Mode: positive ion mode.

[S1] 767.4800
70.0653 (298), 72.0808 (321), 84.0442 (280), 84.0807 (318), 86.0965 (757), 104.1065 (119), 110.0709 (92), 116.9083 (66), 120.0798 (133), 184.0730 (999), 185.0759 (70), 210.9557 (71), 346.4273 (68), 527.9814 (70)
Small ions: 110.0709 C5H8N3+, 104.1065 C5H14NO+, 86.0965 C5H12N+, 84.0807 C5H10N+, 84.0442 C4H6NO+, 72.0808 C4H10N+, 70.0653 C4H8N+. Often a marker: 84.0807 (lysine or pipecolate immonium), 84.0442 (glutamate or glutamine fragment), 70.0653 (proline immonium); isomers are possible. It comes off at 350 s.

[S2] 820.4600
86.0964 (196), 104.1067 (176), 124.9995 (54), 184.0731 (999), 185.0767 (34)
Small ions: 104.1067 C5H14NO+, 86.0964 C5H12N+. Often a marker: 104.1067 (choline); isomers are possible. It comes off at 362 s.

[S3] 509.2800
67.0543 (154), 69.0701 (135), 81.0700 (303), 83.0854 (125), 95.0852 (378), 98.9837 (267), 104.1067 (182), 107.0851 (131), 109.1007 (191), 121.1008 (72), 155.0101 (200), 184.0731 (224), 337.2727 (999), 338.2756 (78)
Small ions: 109.1007 C8H13+, 107.0851 C8H11+, 104.1067 C5H14NO+, 95.0852 C7H11+, 83.0854 C6H11+, 81.0700 C6H9+, 69.0701 C5H9+, 67.0543 C5H7+. Often a marker: 104.1067 (choline); isomers are possible. It comes off at 375 s.

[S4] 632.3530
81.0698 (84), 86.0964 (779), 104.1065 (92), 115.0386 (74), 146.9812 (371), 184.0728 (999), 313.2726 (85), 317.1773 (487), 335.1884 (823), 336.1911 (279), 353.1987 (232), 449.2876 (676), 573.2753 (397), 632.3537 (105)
Ion formula probably C29H56NNaO10P+. This ion alone may not settle the call. It comes off at 380 s.

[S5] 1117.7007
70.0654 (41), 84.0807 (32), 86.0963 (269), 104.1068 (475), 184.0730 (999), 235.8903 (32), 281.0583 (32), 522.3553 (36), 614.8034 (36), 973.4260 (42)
Small ions: 104.1068 C5H14NO+, 86.0963 C5H12N+. Often a marker: 104.1068 (choline); isomers are possible. It comes off at 385 s.

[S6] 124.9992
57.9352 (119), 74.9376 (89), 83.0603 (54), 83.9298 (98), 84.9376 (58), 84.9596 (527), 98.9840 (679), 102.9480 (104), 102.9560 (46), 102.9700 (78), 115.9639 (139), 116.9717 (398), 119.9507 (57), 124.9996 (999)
Likely inorganic or metal-containing ion. It comes off at 411 s.

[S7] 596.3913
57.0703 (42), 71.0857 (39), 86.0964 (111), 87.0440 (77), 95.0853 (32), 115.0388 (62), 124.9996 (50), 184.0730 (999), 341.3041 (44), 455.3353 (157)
Ion C29H59NO9P+, likely [M+H]+ of C29H58NO9P; structure open. Likely class: Glycerophospholipids. It comes off at 417 s.

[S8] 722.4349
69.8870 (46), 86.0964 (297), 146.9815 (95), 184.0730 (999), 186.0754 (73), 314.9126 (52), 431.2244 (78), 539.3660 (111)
Small ions: 86.0964 C5H12N+. Ranked ion formulas (unconfirmed): C37H66NNaO9P+ (score 0.41, explains 86%). It comes off at 452 s.

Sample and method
Source: Mus musculus
Mass spectrometer: Q Exactive
Preparation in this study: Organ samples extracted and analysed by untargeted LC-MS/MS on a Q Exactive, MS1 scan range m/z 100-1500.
This injection: sex: female
Study: ABX 3D Mouse Plates 22-28
Keywords: 3DMouse
Repository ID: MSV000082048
